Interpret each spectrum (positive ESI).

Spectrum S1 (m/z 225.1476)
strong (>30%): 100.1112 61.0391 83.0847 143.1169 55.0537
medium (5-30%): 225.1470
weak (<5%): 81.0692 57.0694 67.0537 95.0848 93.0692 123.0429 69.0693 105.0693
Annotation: Tentative composition C13H21O3+. This spectrum alone may not be enough to confirm it. RT 757 s.

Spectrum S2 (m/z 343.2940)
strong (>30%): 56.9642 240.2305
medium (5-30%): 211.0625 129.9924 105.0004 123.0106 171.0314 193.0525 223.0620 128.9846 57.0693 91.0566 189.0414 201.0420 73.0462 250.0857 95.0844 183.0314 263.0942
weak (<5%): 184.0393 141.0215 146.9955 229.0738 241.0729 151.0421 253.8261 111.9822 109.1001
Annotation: Composition C19H39N2O3+; not identified further. RT 756 s.

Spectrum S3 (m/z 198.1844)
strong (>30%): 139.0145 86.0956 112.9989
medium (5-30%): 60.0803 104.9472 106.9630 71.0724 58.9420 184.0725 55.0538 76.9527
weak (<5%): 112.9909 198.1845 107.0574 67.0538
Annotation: Composition C12H24NO+; not identified further. This scan alone may not settle the call. Some main peaks are unassigned, so the spectrum may be mixed. RT 751 s.

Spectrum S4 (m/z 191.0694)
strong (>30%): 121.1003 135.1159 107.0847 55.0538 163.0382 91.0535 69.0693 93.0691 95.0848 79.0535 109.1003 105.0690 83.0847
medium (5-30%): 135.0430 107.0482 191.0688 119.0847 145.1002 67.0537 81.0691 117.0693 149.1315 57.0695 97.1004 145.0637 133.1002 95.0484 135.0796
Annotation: Tentative composition C11H11O3+. RT 758 s.
Peak assignments: 55.0538 = C4H7+ | 67.0537 = C5H7+ | 79.0535 = C6H7+ | 91.0535 = C7H7+ | 93.0691 = C7H9+ (loss of C4H2O3) | 95.0484 = C6H7O+ (loss of C5H4O2) | 105.0690 = C8H9+ (loss of C3H2O3) | 107.0482 = C7H7O+ (loss of C4H4O2) | 107.0847 = C8H11+ (loss of C3O3) | 117.0693 = C9H9+ (loss of C2H2O3) | 119.0847 = C9H11+ (loss of C2O3) | 135.0430 = C8H7O2+ (loss of C3H4O) | 135.0796 = C9H11O+ (loss of C2O2) | 145.0637 = C10H9O+ (loss of CH2O2) | 163.0382 = C9H7O3+ (loss of C2H4) | 191.0688 = precursor

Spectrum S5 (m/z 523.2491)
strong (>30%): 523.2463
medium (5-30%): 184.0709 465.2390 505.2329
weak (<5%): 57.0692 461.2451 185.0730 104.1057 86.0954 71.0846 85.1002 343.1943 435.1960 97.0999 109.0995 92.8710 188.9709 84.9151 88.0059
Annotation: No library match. No formula scored well. By mass alone: 104.1057 C5H14NO+, 97.0999 C7H13+, 86.0954 C5H12N+, 85.1002 C6H13+, 71.0846 C5H11+, 57.0692 C4H9+. Commonly read as 104.1057 (choline), though other structures fit. RT 752 s.

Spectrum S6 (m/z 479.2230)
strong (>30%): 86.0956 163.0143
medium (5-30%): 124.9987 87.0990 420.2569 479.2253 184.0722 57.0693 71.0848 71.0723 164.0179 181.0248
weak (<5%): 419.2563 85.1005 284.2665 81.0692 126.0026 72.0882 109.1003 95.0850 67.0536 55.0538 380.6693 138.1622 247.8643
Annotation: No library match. No formula scored well. By mass alone: 86.0956 C5H12N+, 71.0848 C5H11+, 57.0693 C4H9+. RT 753 s.

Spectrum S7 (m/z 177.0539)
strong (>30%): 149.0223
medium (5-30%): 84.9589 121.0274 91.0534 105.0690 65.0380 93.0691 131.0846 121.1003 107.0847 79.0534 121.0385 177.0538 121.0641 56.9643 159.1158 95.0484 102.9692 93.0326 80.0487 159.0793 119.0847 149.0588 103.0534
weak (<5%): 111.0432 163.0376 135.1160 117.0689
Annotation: Ion C10H9O3+, likely [M+H]+ of C10H8O3; structure open. RT 752 s.
Peak assignments: 65.0380 = C5H5+ | 79.0534 = C6H7+ (loss of C4H2O3) | 91.0534 = C7H7+ (loss of C3H2O3) | 93.0326 = C6H5O+ (loss of C4H4O2) | 93.0691 = C7H9+ (loss of C3O3) | 95.0484 = C6H7O+ (loss of C4H2O2) | 103.0534 = C8H7+ (loss of C2H2O3) | 105.0690 = C8H9+ (loss of C2O3) | 111.0432 = C6H7O2+ (loss of C4H2O) | 121.0274 = C7H5O2+ (loss of C3H4O) | 121.0641 = C8H9O+ (loss of C2O2) | 149.0223 = C8H5O3+ (loss of C2H4) | 149.0588 = C9H9O2+ (loss of CO) | 163.0376 = C9H7O3+ (loss of CH2) | 177.0538 = precursor

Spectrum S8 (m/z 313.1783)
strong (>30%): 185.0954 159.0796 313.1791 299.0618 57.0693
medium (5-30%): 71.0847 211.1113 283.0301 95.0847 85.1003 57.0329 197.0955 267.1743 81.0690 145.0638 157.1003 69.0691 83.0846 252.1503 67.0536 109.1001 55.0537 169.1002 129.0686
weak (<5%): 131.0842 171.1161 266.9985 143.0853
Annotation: Ion C20H25O3+, likely [M+H]+ of C20H24O3; structure open. RT 753 s.
Peak assignments: 55.0537 = C4H7+ | 57.0329 = C3H5O+ | 57.0693 = C4H9+ | 67.0536 = C5H7+ | 69.0691 = C5H9+ | 71.0847 = C5H11+ | 81.0690 = C6H9+ | 83.0846 = C6H11+ | 85.1003 = C6H13+ | 95.0847 = C7H11+ | 109.1001 = C8H13+ | 129.0686 = C10H9+ | 131.0842 = C10H11+ | 143.0853 = C11H11+ | 145.0638 = C10H9O+ | 157.1003 = C12H13+ | 159.0796 = C11H11O+ | 169.1002 = C13H13+ | 171.1161 = C13H15+ | 185.0954 = C13H13O+ | 197.0955 = C14H13O+ | 313.1791 = precursor

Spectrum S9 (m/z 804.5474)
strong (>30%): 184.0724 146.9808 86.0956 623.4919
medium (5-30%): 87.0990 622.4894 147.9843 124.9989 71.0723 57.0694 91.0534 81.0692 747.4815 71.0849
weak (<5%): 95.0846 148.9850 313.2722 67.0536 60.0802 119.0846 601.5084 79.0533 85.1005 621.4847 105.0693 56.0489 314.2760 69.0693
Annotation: Tentative composition C44H80NNaO8P+. Class: Glycerophospholipids. RT 756 s.
Peak assignments: 57.0694 = C4H9+ | 60.0802 = C3H10N+ | 67.0536 = C5H7+ | 71.0849 = C5H11+ | 81.0692 = C6H9+ | 86.0956 = C5H12N+ | 91.0534 = C7H7+ | 95.0846 = C7H11+ | 146.9808 = C2H5NaO4P+ | 313.2722 = C19H37O3+

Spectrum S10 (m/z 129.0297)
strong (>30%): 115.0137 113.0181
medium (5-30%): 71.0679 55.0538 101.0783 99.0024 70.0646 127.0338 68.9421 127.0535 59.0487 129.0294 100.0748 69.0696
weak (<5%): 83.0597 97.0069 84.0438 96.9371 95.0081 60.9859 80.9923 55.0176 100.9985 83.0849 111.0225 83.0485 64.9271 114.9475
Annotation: Likely magnesium adduct ion: MgC6H5N2+. RT 753 s.

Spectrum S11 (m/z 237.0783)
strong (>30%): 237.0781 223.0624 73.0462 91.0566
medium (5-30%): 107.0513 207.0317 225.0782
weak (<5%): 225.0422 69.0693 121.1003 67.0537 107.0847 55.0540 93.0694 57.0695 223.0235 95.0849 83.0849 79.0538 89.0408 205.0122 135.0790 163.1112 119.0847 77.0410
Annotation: Likely siloxane background ion. RT 759 s.

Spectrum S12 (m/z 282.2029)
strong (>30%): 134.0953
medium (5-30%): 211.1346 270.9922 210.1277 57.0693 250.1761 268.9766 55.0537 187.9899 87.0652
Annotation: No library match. No formula scored well. Precursor loses CH4O to 250.1761. By mass alone: 57.0693 C4H9+, 55.0537 C4H7+. RT 752 s.

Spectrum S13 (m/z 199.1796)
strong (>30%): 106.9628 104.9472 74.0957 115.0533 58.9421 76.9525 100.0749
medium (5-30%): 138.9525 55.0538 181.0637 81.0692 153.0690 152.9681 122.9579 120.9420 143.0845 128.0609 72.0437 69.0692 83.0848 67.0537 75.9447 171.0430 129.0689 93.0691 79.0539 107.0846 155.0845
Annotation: Ion C11H23N2O+, likely [M+H]+ of C11H22N2O; structure open. Some main peaks are unassigned, so the spectrum may be mixed. RT 752 s.

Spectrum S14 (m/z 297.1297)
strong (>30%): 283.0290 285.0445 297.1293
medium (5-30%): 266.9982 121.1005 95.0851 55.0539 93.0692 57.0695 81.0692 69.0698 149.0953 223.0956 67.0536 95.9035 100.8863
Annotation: Tentative composition C13H22NaO6+. This spectrum alone may not be enough to confirm it. Some main peaks are unassigned, so the spectrum may be mixed. RT 752 s.

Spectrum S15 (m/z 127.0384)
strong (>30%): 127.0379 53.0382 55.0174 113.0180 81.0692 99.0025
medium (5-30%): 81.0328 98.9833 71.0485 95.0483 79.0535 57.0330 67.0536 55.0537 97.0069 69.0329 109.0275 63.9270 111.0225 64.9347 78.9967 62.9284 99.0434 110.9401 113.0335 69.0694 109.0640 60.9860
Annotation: Composition C6H7O3+; not identified further. RT 750 s.

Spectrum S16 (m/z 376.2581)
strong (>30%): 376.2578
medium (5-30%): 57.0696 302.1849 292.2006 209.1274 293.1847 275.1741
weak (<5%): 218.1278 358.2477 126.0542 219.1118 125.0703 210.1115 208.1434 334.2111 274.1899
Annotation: Likely CC(C)(C)C(=O)Nc1cc(NC(=O)C(C)(C)C)cc(NC(=O)C(C)(C)C)c1 (C21H33N3O3, [M+H]+). RT 754 s.
Peak assignments: 57.0696 = C4H9+ (*C(C)(C)C) | 125.0703 = C6H9N2O+ | 126.0542 = C6H8NO2+ | 208.1434 = C11H18N3O+ | 209.1274 = C11H17N2O2+ | 210.1115 = C11H16NO3+ | 218.1278 = C12H16N3O+ | 219.1118 = C12H15N2O2+ | 275.1741 = C16H23N2O2+ (*c1cc(NC(=O)C(C)(C)C)cc(NC(=O)C(C)(C)C)c1) | 292.2006 = C16H26N3O2+ (*Nc1cc(NC(=O)C(C)(C)C)cc(NC(=O)C(C)(C)C)c1) | 293.1847 = C16H25N2O3+ (loss of C5H9N) | 302.1849 = C17H24N3O2+ (loss of C4H10O) | 334.2111 = C18H28N3O3+ (loss of C3H6) | 376.2578 = precursor
Structure candidates for C21H33N3O3 [M+H]+, most likely first: 0.75 CC(C)(C)C(=O)Nc1cc(NC(=O)C(C)(C)C)cc(NC(=O)C(C)(C)C)c1 | 0.25 other

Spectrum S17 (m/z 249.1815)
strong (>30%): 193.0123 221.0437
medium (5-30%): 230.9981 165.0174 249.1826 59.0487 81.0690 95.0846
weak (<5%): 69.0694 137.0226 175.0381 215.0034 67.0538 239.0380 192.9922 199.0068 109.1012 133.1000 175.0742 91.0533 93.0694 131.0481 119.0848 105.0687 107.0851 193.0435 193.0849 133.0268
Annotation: Composition C14H26NaO2+; not identified further. Another ion of the same compound would help confirm this. Some main peaks are unassigned, so the spectrum may be mixed. RT 759 s.

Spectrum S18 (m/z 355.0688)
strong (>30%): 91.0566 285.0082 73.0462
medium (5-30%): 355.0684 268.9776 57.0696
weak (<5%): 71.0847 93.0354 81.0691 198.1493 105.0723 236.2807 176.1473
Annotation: Likely siloxane background ion. RT 757 s.

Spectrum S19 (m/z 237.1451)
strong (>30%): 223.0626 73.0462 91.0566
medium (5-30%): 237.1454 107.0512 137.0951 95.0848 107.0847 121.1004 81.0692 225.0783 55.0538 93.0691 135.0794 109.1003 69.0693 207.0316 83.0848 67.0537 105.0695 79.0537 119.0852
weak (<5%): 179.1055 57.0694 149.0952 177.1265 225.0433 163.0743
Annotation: Likely siloxane background ion. RT 751 s.

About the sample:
Instrument: Orbitrap Fusion Lumos
Run type: blank
Method: C18 HSS T3, positive mode
Project: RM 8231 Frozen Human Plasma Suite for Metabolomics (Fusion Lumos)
